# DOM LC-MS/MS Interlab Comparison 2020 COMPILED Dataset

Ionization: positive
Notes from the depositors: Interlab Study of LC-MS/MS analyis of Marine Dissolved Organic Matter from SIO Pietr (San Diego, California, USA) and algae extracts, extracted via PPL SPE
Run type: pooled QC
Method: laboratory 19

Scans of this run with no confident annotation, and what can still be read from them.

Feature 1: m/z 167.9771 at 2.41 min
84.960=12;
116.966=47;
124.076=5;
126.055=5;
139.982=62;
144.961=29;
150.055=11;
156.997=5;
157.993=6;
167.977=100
Precursor loses CO to 139.982. No formula scored well. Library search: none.

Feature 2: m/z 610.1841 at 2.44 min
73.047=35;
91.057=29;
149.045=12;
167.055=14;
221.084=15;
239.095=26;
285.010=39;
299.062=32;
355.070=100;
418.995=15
Likely siloxane background ion. Confidence 0.95.

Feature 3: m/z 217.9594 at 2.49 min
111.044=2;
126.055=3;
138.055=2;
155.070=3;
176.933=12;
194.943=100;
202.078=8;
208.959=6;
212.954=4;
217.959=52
Likely salt cluster ion: C4H7NO3NaK2+. Confidence 0.97.

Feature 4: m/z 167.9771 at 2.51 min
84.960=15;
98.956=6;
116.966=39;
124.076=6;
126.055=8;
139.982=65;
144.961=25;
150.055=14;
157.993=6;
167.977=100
Precursor loses CO to 139.982. No formula scored well. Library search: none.

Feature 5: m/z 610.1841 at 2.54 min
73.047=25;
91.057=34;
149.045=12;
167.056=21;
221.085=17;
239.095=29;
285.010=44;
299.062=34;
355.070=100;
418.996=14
Likely siloxane background ion. Confidence 0.95.

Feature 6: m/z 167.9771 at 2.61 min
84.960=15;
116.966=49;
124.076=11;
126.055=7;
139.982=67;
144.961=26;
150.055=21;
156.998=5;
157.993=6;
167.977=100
Precursor loses CO to 139.982. No formula scored well. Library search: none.

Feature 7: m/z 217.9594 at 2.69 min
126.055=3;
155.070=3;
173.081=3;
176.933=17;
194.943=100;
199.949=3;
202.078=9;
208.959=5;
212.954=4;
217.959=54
Likely salt cluster ion: C4H7NO3NaK2+. Confidence 0.97.

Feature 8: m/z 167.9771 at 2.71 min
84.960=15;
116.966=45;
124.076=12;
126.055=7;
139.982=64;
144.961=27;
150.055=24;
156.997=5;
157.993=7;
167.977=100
Precursor loses CO to 139.982. No formula scored well. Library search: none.

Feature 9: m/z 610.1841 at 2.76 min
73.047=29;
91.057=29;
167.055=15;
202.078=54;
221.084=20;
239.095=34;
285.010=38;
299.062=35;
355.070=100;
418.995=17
Likely siloxane background ion. Confidence 0.95.

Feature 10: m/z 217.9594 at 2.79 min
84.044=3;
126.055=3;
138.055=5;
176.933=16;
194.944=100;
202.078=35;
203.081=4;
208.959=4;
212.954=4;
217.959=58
Likely salt cluster ion: C4H7NO3NaK2+. Confidence 0.97.

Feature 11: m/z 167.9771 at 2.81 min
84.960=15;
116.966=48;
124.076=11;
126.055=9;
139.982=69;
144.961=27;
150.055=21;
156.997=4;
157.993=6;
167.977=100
Precursor loses CO to 139.982. No formula scored well. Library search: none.

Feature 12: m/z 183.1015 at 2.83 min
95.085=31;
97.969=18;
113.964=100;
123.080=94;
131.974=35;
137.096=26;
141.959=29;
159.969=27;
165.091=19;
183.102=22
The ion is C10H15O3+. This scan alone may not settle the call. Some main peaks are unassigned, so the spectrum may be mixed.

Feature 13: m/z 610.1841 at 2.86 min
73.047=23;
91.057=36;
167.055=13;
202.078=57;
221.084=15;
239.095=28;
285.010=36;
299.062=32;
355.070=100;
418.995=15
Likely siloxane background ion. Confidence 0.95.

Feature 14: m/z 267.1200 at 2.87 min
95.085=10 (C7H11+);
109.065=10 (C7H9O+);
109.101=8 (C8H13+);
121.101=9;
123.080=16;
169.086=15 (C9H13O3+ loss of C3H7NaO2);
179.104=13 (C9H16NaO2+ loss of C3H4O3);
202.078=11;
209.078=29 (C9H14NaO4+ loss of C3H6O);
267.120=100 (C12H20NaO5+ (precursor))
Ion C12H20NaO5+, likely [M+Na]+ of C12H20O5; structure open. This scan alone may not settle the call. Confidence 0.77.

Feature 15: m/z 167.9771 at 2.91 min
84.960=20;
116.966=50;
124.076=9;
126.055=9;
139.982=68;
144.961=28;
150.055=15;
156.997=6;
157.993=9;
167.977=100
Precursor loses CO to 139.982. No formula scored well. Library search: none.

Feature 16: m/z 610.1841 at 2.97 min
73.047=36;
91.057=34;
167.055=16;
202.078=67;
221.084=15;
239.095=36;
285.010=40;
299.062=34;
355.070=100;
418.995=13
Likely siloxane background ion. Confidence 0.95.

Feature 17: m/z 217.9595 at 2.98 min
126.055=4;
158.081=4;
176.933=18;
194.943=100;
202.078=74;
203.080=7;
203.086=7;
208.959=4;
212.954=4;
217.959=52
Likely salt cluster ion: C4H7NO3NaK2+. Confidence 0.97.

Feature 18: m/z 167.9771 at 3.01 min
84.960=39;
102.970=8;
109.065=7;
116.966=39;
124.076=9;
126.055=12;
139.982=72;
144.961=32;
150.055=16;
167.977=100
Precursor loses CO to 139.982. No formula scored well. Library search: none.

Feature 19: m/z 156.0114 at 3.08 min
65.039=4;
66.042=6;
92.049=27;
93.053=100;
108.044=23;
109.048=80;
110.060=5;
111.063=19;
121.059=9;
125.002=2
The ion is C6H6NO2S+. This scan alone may not settle the call. Some main peaks are unassigned, so the spectrum may be mixed.

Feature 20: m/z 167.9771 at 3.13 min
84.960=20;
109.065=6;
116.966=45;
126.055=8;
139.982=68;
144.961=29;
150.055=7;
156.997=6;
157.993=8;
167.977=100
Precursor loses CO to 139.982. No formula scored well. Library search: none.

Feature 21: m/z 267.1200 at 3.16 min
109.065=7 (C7H9O+);
121.101=6;
123.042=7;
123.080=12;
169.086=8 (C9H13O3+ loss of C3H7NaO2);
179.104=13 (C9H16NaO2+ loss of C3H4O3);
202.078=22;
209.078=27 (C9H14NaO4+ loss of C3H6O);
221.115=5 (C11H18NaO3+ loss of CH2O2);
267.120=100 (C12H20NaO5+ (precursor))
Ion C12H20NaO5+, likely [M+Na]+ of C12H20O5; structure open. Confidence 0.86.

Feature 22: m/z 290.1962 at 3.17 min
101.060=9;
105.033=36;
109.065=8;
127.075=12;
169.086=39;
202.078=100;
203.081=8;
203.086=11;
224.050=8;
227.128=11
Best ion formula, uncertain: C14H28NO5+. This ion alone may not settle the call. Some main peaks are unassigned, so the spectrum may be mixed.

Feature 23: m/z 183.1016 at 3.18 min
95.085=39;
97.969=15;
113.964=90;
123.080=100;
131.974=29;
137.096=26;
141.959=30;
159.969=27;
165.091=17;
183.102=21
The ion is C10H15O3+. This scan alone may not settle the call.

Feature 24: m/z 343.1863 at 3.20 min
67.054=26 (C5H7+);
85.065=16 (C5H9O+);
105.033=16 (C7H5O+);
108.044=11 (C6H6NO+);
113.060=18 (C6H9O2+);
186.076=46 (C8H12NO4+);
202.078=100;
203.081=12;
211.094=12;
298.129=50 (C14H20NO6+ loss of C2H7N)
Ion C16H27N2O6+, likely [M+NH4]+ of C16H23NO6; structure open. Confidence 0.73.

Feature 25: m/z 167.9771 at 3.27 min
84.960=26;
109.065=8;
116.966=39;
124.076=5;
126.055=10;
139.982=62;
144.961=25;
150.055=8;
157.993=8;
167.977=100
Precursor loses CO to 139.982. No formula scored well. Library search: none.

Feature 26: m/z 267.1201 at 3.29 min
95.086=7 (C7H11+);
109.065=9 (C7H9O+);
121.101=6;
123.042=6;
123.080=15;
169.086=10 (C9H13O3+ loss of C3H7NaO2);
179.104=16 (C9H16NaO2+ loss of C3H4O3);
202.078=6;
209.078=33 (C9H14NaO4+ loss of C3H6O);
267.120=100 (C12H20NaO5+ (precursor))
Ion C12H20NaO5+, likely [M+Na]+ of C12H20O5; structure open. Confidence 0.78.

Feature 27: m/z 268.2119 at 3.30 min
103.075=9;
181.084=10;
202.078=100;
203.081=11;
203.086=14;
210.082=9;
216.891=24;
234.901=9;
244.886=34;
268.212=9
Best ion formula, uncertain: C12H30NO5+. This scan alone may not settle the call. Some main peaks are unassigned, so the spectrum may be mixed.

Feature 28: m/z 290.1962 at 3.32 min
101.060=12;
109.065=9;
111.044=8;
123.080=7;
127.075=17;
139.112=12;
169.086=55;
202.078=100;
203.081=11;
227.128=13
Best ion formula, uncertain: C14H28NO5+. This ion alone may not settle the call. Some main peaks are unassigned, so the spectrum may be mixed.

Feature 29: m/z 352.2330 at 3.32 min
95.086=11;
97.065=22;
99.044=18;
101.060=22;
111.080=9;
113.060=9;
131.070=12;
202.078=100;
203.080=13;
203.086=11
Best ion formula, uncertain: C16H34NO7+. This spectrum alone may not be enough to confirm it. Some main peaks are unassigned, so the spectrum may be mixed.

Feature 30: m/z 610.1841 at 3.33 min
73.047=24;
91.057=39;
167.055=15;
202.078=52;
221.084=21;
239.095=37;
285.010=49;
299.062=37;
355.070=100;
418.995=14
Likely siloxane background ion. Confidence 0.95.

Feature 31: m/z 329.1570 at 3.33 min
98.984=94;
123.042=30;
137.057=25 (C6H10NaO2+);
181.083=15 (C8H14NaO3+);
183.063=42 (C7H12NaO4+);
197.078=50 (C8H14NaO4+);
202.078=100;
203.080=12;
255.120=30 (C11H20NaO5+ loss of C3H6O2);
329.157=83 (C14H26NaO7+ (precursor))
Best ion formula, uncertain: C14H26NaO7+. Confidence 0.65.

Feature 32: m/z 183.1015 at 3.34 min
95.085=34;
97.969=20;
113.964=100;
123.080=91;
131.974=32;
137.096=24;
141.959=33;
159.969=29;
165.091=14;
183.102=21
The ion is C10H15O3+. This scan alone may not settle the call. Some main peaks are unassigned, so the spectrum may be mixed.

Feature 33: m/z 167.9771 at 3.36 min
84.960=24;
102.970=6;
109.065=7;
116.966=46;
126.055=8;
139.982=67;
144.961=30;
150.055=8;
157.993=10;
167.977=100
Precursor loses CO to 139.982. No formula scored well. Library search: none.

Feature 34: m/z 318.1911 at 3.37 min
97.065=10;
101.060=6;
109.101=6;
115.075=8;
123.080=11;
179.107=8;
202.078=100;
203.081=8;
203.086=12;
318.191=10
Best ion formula, uncertain: C15H28NO6+. This spectrum alone may not be enough to confirm it. Some main peaks are unassigned, so the spectrum may be mixed.
